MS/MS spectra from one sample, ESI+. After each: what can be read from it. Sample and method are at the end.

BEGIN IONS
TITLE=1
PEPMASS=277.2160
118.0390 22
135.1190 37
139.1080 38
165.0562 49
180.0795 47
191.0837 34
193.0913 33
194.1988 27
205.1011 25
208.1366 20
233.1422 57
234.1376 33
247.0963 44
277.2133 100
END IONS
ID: Tentative composition C18H29O2+. This scan alone may not settle the call. Some main peaks are unassigned, so the spectrum may be mixed. Retention time: 250 s.

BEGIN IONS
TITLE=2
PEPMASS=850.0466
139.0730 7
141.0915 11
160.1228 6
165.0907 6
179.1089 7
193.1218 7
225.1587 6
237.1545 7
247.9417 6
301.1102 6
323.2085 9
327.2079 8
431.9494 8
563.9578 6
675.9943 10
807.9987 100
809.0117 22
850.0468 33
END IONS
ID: Losses from the precursor: C3H6 to 807.9987. By mass alone: 141.0915 C8H13O2+. Retention time: 258 s.

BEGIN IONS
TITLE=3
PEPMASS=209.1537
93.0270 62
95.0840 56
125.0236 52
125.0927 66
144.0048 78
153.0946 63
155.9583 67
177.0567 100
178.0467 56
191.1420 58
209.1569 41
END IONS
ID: Tentative composition C13H21O2+. Some main peaks are unassigned, so the spectrum may be mixed. Retention time: 180 s.

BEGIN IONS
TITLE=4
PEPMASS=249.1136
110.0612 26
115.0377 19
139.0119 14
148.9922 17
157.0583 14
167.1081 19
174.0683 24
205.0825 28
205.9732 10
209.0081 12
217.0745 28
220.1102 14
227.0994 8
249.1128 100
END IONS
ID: Tentative composition C14H17O4+. This scan alone may not settle the call. Retention time: 151 s.

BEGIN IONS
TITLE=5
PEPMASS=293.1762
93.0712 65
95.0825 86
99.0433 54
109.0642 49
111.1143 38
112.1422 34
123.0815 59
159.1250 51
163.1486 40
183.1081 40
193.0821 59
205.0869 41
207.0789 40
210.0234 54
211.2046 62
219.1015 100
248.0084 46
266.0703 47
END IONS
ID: Tentative composition C17H25O4+. This scan alone may not settle the call. Retention time: 261 s.

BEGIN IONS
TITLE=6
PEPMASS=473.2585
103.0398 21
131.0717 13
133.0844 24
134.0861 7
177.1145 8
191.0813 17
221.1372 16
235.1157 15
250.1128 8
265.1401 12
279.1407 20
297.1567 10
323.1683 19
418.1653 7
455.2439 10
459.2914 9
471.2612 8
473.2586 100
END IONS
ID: Tentative composition C20H41O12+. Retention time: 162 s.

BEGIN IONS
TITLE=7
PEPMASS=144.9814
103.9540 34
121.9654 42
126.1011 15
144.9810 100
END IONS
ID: Tentative composition C2H7ClO3P+. Retention time: 190 s.

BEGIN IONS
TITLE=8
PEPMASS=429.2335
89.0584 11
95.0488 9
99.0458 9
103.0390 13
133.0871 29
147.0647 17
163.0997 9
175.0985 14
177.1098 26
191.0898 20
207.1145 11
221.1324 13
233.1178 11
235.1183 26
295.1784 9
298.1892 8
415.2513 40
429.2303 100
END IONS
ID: Tentative composition C18H37O11+. Retention time: 155 s.

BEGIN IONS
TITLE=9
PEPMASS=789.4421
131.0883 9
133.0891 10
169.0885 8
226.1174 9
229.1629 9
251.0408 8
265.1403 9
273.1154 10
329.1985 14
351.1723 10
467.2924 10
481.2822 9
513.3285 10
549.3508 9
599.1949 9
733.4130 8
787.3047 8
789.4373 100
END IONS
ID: Tentative composition C34H70NaO18+. This ion alone may not settle the call. Retention time: 192 s.

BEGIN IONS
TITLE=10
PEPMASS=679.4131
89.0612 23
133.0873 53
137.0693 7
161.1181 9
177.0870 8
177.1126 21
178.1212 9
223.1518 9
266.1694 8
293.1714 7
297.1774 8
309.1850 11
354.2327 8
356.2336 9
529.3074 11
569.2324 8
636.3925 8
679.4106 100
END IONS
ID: Tentative composition C30H63O16+. This scan alone may not settle the call. Retention time: 184 s.

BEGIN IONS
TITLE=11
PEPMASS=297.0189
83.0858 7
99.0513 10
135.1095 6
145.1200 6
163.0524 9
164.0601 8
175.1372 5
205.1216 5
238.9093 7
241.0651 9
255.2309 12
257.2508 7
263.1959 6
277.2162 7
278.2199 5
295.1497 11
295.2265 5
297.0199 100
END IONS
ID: Tentative composition C9H17Cl2NaO3P+. This ion alone may not settle the call. Retention time: 266 s.

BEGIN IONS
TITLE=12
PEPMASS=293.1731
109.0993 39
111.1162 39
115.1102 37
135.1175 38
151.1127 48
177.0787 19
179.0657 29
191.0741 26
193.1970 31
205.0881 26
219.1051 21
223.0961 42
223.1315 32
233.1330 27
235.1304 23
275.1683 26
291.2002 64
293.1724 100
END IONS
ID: Tentative composition C17H25O4+. Retention time: 262 s.

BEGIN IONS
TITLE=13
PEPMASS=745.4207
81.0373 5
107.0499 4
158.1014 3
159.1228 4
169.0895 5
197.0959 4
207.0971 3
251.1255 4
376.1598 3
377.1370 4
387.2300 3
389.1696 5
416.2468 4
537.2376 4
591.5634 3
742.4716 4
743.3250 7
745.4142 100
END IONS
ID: Tentative composition C32H66NaO17+. This ion alone may not settle the call. Retention time: 189 s.

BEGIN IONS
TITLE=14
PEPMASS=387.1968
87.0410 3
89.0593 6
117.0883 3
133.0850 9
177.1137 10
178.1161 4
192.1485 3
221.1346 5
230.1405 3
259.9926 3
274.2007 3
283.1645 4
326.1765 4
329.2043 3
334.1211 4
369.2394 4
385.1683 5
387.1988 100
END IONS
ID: By mass alone: 89.0593 C4H9O2+. Possible markers: 89.0593 (polyethylene glycol unit). Retention time: 214 s.

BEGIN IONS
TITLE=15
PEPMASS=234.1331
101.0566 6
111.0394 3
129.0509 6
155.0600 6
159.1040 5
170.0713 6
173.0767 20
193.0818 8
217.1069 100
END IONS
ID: Tentatively Lactone G (AA-DEG), O=C1CCCCC(=O)OCCOCCO1 or a related isomer (C10H16O5, [M+NH4]+). This scan alone may not settle the call. Retention time: 165 s.
Annotated peaks: 217.1069: C10H17O5+ (NH3 lost)
Possible structures for C10H16O5 [M+NH4]+ (probability): Lactone G (AA-DEG), O=C1CCCCC(=O)OCCOCCO1 (44%); 6-O-ethenyl 1-O-(2-hydroxyethyl) hexanedioate, C=COC(=O)CCCCC(=O)OCCO (3%); 6-(2-ethenoxyethoxy)-6-oxohexanoic acid, C=COCCOC(=O)CCCCC(=O)O (3%); not listed (50%)

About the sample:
Organism or sample type: Homo sapiens
Acquired on: maXis
Preparation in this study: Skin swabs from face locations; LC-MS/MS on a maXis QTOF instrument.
Material: facial skin swab
Treatment: Colgate facial cleanser
Time: day 14, 84 hours after use
Project: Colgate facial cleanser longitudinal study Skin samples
